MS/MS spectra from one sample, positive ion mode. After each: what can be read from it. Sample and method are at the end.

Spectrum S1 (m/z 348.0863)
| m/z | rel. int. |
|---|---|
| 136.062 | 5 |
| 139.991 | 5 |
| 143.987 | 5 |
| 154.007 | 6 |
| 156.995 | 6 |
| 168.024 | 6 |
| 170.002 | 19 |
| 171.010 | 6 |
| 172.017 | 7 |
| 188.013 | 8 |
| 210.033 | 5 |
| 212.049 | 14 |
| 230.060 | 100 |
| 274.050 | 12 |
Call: Probably not a sample metabolite as such: iron adduct ion, FeC13H24O7+. Estimated probability 0.81. RT 248 s.

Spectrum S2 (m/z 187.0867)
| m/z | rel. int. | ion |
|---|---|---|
| 55.934 | 100 |  |
| 72.937 | 29 |  |
| 88.021 | 38 |  |
| 90.947 | 37 |  |
| 113.963 | 21 |  |
| 115.054 | 45 | C9H7+ loss of C2H4N2O |
| 128.950 | 14 |  |
| 130.065 | 18 | C9H8N+ loss of C2H3NO |
| 132.081 | 29 | C9H10N+ loss of C2HNO |
| 141.057 | 21 | C10H7N+• |
| 142.065 | 32 | C10H8N+ loss of CH3NO |
| 159.091 | 28 | C10H11N2+ loss of CO |
| 169.076 | 37 | C11H9N2+ loss of H2O |
| 170.060 | 85 | C11H8NO+ loss of NH3 |
Call: Ion formula C11H11N2O+; adduct and structure open. Possibly formed in the source. Estimated probability 0.99. RT 272 s.

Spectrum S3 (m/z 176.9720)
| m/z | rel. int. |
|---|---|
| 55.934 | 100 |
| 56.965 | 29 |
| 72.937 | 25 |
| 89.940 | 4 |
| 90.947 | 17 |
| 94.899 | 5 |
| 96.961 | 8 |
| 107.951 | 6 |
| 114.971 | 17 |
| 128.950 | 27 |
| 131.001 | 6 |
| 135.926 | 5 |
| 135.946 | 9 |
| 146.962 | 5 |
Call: Reads as inorganic or metal-containing ion. Estimated probability 0.80. RT 164 s.

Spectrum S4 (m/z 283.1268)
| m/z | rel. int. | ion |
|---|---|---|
| 57.070 | 5 | C4H9+ |
| 89.059 | 8 | C4H9O2+ |
| 110.021 | 5 | C3H5NNaO2+ |
| 128.032 | 100 | C3H7NNaO3+ |
| 196.094 | 16 | C8H15NNaO3+ loss of C3H5NO2 |
| 265.116 | 8 | C11H18N2NaO4+ loss of H2O |
| 283.127 | 16 | C11H20N2NaO5+ (precursor) |
Call: Tentatively Leu-Glu, CC(C)CC(N)C(=O)NC(CCC(=O)O)C(=O)O or a related isomer (C11H20N2O5, [M+Na]+). Likely class: Carboxylic acids and derivatives. This ion alone may not settle the call. Estimated probability 0.54. RT 179 s.

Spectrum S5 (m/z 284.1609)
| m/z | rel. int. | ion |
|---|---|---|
| 56.049 | 10 | C3H6N+ |
| 70.065 | 12 | C4H8N+ |
| 84.044 | 20 | C4H6NO+ |
| 102.055 | 15 | C4H8NO2+ |
| 113.107 | 100 | C6H13N2+ |
Call: Tentative composition C13H22N3O4+. This ion alone may not settle the call. Estimated probability 0.60. RT 179 s.

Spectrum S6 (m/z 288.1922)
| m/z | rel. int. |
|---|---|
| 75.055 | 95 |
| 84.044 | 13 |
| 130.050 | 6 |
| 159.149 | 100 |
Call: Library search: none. Tentative formulas, best first: C13H26N3O4+ 0.82. The first would be C13H25N3O4 as [M+H]+. Under C13H26N3O4+: fragments: 159.149 C8H19N2O+, 130.050 C5H8NO3+, 84.044 C4H6NO+, 75.055 C2H7N2O+. Neutral losses: C5H7NO3 to 159.149. RT 263 s.

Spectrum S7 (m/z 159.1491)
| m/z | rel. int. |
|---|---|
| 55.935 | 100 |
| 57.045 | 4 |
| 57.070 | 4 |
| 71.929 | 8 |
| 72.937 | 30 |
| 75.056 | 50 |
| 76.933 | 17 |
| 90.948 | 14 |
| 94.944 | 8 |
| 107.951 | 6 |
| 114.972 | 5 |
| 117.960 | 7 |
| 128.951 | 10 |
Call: C8H19N2O+; most likely C8H18N2O as [M+H]+. No structure assigned. Some main peaks are unassigned, so the spectrum may be mixed. RT 254 s.

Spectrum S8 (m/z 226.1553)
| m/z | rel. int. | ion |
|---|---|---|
| 56.050 | 17 | C3H6N+ |
| 58.065 | 6 | C3H8N+ |
| 70.065 | 22 | C4H8N+ |
| 113.108 | 100 | C6H13N2+ |
| 167.119 | 8 |  |
Call: C11H20N3O2+; most likely C11H19N3O2 as [M+H]+. No structure assigned. Estimated probability 0.74. RT 201 s.

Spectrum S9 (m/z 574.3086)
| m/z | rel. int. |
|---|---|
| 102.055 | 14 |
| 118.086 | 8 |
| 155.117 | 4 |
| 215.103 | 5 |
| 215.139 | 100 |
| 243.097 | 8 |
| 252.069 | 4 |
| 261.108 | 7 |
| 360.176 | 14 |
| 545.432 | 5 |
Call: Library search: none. Formula: undetermined. Small ions: 118.086 C5H12NO2+, 102.055 C4H8NO2+. RT 198 s.

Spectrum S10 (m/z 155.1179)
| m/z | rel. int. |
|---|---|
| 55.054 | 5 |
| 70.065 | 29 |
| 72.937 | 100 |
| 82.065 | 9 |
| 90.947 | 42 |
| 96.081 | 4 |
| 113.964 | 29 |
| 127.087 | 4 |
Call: Tentative composition C8H15N2O+. Some main peaks are unassigned, so the spectrum may be mixed. RT 182 s.

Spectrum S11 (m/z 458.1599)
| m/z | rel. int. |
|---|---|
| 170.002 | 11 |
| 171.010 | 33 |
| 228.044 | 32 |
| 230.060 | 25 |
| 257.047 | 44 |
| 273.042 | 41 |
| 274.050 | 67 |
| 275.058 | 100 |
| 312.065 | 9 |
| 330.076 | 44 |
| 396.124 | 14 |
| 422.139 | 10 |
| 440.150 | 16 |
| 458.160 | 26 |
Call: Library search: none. Tentative formulas, best first: C19H28N3O8S+ 0.36; C19H30N3O6P2+ 0.18. Neutral losses: H2O to 440.150. RT 249 s.

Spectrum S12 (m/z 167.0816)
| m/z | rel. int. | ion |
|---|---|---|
| 56.965 | 9 |  |
| 80.049 | 5 | C5H6N+ loss of C3H5NO2 |
| 81.045 | 34 | C4H5N2+ loss of C4H6O2 |
| 84.960 | 33 |  |
| 102.971 | 6 |  |
| 108.069 | 32 | C6H8N2+• |
| 115.971 | 6 |  |
| 121.077 | 100 | C7H9N2+ loss of CH2O2 |
| 122.072 | 12 |  |
| 122.084 | 60 | C7H10N2+• |
| 123.092 | 7 | C7H11N2+ loss of CO2 |
| 139.099 | 6 |  |
| 149.072 | 9 | C8H9N2O+ loss of H2O |
| 167.083 | 40 | C8H11N2O2+ (precursor) |
Call: C8H11N2O2+; most likely C8H10N2O2 as [M+H]+. No structure assigned. This scan alone may not settle the call. Estimated probability 0.81. RT 169 s.

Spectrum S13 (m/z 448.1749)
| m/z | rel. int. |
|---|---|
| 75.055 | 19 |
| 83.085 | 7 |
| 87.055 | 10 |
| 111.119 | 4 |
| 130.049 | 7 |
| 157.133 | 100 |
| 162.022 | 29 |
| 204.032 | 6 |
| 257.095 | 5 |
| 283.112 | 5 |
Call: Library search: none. Tentative formulas, best first: C18H30N3O8S+ 0.68. The first would be C18H29N3O8S as [M+H]+. Under C18H30N3O8S+: main product ions: 283.112 C9H19N2O8+, 257.095 C11H17N2O3S+, 204.032 C7H10NO4S+, 162.022 C5H8NO3S+, 157.133 C8H17N2O+, 130.049 C5H8NO3+, 87.055 C3H7N2O+, 83.085 C6H11+, 75.055 C2H7N2O+. RT 160 s.

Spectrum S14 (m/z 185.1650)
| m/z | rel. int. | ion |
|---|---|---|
| 55.054 | 67 | C4H7+ |
| 56.049 | 21 | C3H6N+ |
| 60.044 | 30 | C2H6NO+ |
| 67.054 | 27 | C5H7+ |
| 68.049 | 20 | C4H6N+ |
| 69.070 | 100 | C5H9+ |
| 70.065 | 56 | C4H8N+ |
| 75.055 | 46 | C2H7N2O+ |
| 84.055 | 43 |  |
| 85.059 | 21 |  |
| 86.060 | 43 | C4H8NO+ loss of C6H13N |
| 86.096 | 15 | C5H12N+ loss of C5H9NO |
| 87.055 | 37 | C3H7N2O+ loss of C7H14 |
| 167.118 | 15 |  |
Call: Tentative composition C10H21N2O+. Estimated probability 0.89. RT 171 s.

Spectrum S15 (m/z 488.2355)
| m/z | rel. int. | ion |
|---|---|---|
| 84.045 | 9 | C4H6NO+ |
| 86.097 | 19 | C5H12N+ |
| 128.108 | 53 | C7H14NO+ |
| 130.051 | 56 | C5H8NO3+ |
| 141.067 | 9 |  |
| 147.077 | 100 |  |
| 156.103 | 14 | C8H14NO2+ |
| 185.057 | 14 |  |
| 187.072 | 11 |  |
| 227.068 | 6 |  |
| 244.095 | 7 |  |
| 245.079 | 15 | C12H11N3O3+• |
| 262.105 | 42 | C12H14N4O3+• |
| 333.143 | 13 | C17H21N2O5+ |
Call: C20H34N5O9+; most likely C20H33N5O9 as [M+H]+. No structure assigned. Estimated probability 1.00. RT 175 s.

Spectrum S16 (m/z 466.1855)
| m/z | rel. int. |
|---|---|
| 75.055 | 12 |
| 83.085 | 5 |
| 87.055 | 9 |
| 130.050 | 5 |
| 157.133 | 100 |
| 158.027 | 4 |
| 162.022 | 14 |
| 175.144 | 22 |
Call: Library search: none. Tentative formulas, best first: C18H32N3O9S+ 0.50. The first would be C18H31N3O9S as [M+H]+. Under C18H32N3O9S+: fragment formulas: 175.144 C8H19N2O2+, 162.022 C5H8NO3S+, 158.027 C6H8NO2S+, 157.133 C8H17N2O+, 130.050 C5H8NO3+, 87.055 C3H7N2O+, 83.085 C6H11+, 75.055 C2H7N2O+. RT 160 s.

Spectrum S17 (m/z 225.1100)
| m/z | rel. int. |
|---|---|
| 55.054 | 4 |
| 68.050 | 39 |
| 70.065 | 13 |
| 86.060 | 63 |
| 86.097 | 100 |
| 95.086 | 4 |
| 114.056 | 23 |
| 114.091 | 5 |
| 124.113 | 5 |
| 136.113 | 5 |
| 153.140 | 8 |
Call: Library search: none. Formula: undetermined. Small ions: 114.091 C6H12NO+, 86.097 C5H12N+, 86.060 C4H8NO+, 70.065 C4H8N+, 68.050 C4H6N+. RT 246 s.

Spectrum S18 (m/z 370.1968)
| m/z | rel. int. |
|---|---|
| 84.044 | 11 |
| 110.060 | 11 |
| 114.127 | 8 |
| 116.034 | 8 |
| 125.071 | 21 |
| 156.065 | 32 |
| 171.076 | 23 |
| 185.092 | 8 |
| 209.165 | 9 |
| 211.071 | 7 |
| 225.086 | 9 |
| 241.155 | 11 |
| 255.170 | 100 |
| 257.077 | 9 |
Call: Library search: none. Tentative formulas, best first: C17H28N3O6+ 0.39. Neutral losses: C5H7NO3 to 241.155. Small ions: 171.076 C7H11N2O3+, 156.065 C7H10NO3+, 125.071 C6H9N2O+, 116.034 C4H6NO3+, 114.127 C7H16N+, 110.060 C6H8NO+, 84.044 C4H6NO+. RT 270 s.

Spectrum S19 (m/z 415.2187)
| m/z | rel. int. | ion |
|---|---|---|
| 68.049 | 11 | C4H6N+ |
| 80.008 | 7 |  |
| 86.096 | 37 | C5H12N+ |
| 128.107 | 11 | C7H14NO+ |
| 171.077 | 12 | C7H11N2O3+ |
| 212.887 | 7 |  |
| 226.155 | 8 | C11H20N3O2+ |
| 242.115 | 8 |  |
| 268.166 | 100 | C13H22N3O3+ |
| 415.225 | 6 |  |
Call: C18H31N4O7+; most likely C18H30N4O7 as [M+H]+. No structure assigned. Estimated probability 0.74. RT 179 s.

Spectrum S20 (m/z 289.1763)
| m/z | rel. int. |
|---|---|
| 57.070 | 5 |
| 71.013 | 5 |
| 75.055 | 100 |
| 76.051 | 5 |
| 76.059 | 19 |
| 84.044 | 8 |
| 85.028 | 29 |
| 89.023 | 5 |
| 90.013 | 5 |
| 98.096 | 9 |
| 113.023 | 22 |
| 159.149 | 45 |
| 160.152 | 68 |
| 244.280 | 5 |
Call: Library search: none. Formula: undetermined. Small ions: 159.149 C8H19N2O+, 113.023 C5H5O3+, 98.096 C6H12N+, 89.023 C3H5O3+, 85.028 C4H5O2+, 84.044 C4H6NO+, 75.055 C2H7N2O+, 71.013 C3H3O2+, 57.070 C4H9+. RT 262 s.

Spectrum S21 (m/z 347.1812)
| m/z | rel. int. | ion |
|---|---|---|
| 75.055 | 17 | C2H7N2O+ |
| 83.085 | 10 | C6H11+ |
| 87.055 | 24 | C3H7N2O+ |
| 99.055 | 39 | C4H7N2O+ |
| 141.065 | 16 | C6H9N2O2+ |
| 157.133 | 100 | C8H17N2O+ |
| 169.061 | 9 | C7H9N2O3+ |
| 173.092 | 8 | C7H13N2O3+ |
| 181.134 | 7 | C10H17N2O+ |
| 241.155 | 16 | C12H21N2O3+ |
| 251.139 | 13 | C13H19N2O3+ loss of C2H8O4 |
| 259.165 | 22 | C12H23N2O4+ loss of C3H4O3 |
Call: Tentative composition C15H27N2O7+. Estimated probability 0.66. RT 211 s.

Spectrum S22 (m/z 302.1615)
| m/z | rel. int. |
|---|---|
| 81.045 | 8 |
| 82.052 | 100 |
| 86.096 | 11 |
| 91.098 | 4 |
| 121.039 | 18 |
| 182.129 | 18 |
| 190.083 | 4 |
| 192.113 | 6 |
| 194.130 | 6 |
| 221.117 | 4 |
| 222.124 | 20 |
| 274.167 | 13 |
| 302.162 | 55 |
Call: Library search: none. Tentative formulas, best first: C15H20N5O2+ 0.53. The first would be C15H19N5O2 as [M+H]+. Under C15H20N5O2+: main product ions: 222.124 C11H16N3O2+, 192.113 C10H14N3O+, 182.129 C9H16N3O+, 121.039 C6H5N2O+, 86.096 C5H12N+, 81.045 C4H5N2+. RT 175 s.

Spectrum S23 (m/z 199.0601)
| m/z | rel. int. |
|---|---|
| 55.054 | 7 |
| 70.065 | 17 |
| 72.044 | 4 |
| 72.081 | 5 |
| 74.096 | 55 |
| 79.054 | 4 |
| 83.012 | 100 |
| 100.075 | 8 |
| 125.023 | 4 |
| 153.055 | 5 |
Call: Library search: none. Formula: undetermined. Small ions: 83.012 C4H3O2+, 55.054 C4H7+. RT 172 s.

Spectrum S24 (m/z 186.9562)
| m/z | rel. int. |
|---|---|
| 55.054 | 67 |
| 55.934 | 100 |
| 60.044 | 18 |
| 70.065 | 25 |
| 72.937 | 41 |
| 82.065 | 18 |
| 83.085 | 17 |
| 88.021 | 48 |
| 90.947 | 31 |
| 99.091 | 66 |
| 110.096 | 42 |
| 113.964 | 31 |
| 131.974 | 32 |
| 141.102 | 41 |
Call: Reads as inorganic or metal-containing ion. Estimated probability 0.80. RT 159 s.

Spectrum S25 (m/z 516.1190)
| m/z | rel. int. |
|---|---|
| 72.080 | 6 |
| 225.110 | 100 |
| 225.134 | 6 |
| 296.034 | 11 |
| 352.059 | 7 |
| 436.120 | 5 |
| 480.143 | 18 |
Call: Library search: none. Formula: undetermined. Neutral losses: HCl to 480.143. Small ions: 72.080 C4H10N+. RT 249 s.

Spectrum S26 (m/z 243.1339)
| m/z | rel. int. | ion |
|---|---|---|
| 55.054 | 100 | C4H7+ |
| 57.045 | 15 | C2H5N2+ |
| 81.070 | 14 | C6H9+ |
| 83.085 | 21 | C6H11+ |
| 84.081 | 14 | C5H10N+ |
| 85.039 | 26 | C3H5N2O+ |
| 86.096 | 29 | C5H12N+ |
| 97.039 | 50 | C4H5N2O+ |
| 109.039 | 20 | C5H5N2O+ |
| 113.107 | 19 | C6H13N2+ |
| 127.050 | 35 | C5H7N2O2+ |
| 143.044 | 12 | C5H7N2O3+ |
| 145.060 | 15 | C5H9N2O3+ loss of C6H10O |
| 155.118 | 14 | C8H15N2O+ loss of C3H4O3 |
Call: C11H19N2O4+; most likely C11H18N2O4 as [M+H]+. No structure assigned. Estimated probability 0.80. RT 163 s.

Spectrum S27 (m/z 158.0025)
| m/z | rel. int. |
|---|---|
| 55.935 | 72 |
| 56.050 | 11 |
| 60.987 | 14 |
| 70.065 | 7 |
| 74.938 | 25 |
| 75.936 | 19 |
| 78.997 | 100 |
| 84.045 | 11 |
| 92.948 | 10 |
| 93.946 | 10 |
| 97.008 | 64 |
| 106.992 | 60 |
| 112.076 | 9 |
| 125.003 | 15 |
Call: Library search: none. Formula: undetermined. RT 174 s.

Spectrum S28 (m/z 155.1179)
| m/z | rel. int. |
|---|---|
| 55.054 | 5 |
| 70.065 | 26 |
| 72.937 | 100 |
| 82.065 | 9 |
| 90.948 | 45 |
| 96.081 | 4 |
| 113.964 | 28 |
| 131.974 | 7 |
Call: Tentative composition C8H15N2O+. Some main peaks are unassigned, so the spectrum may be mixed. RT 263 s.

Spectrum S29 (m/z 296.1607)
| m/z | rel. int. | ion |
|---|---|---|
| 68.049 | 6 | C4H6N+ |
| 86.096 | 100 | C5H12N+ |
| 96.081 | 8 | C6H10N+ |
| 128.107 | 21 | C7H14NO+ |
| 135.067 | 9 |  |
| 165.023 | 16 |  |
| 183.112 | 10 | C9H15N2O2+ |
| 194.050 | 14 |  |
| 197.037 | 5 |  |
| 212.060 | 13 |  |
| 225.124 | 19 | C11H17N2O3+ loss of C3H5NO |
| 246.082 | 9 |  |
| 263.083 | 5 |  |
| 278.108 | 9 |  |
Call: Tentative composition C14H22N3O4+. Estimated probability 0.65. RT 208 s.

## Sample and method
Species: Amycolatopsis japonicum
Mass spectrometer: Orbitrap ID-X
Study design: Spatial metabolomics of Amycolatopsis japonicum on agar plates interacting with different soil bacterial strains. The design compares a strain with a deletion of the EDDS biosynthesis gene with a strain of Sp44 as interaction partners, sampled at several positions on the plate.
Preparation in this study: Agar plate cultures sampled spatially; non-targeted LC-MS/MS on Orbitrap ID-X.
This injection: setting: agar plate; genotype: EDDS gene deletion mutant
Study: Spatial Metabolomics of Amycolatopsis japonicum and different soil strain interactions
Tags: Amycolatopsis japonicum, Soil bacteria, Metabolic interaction
MassIVE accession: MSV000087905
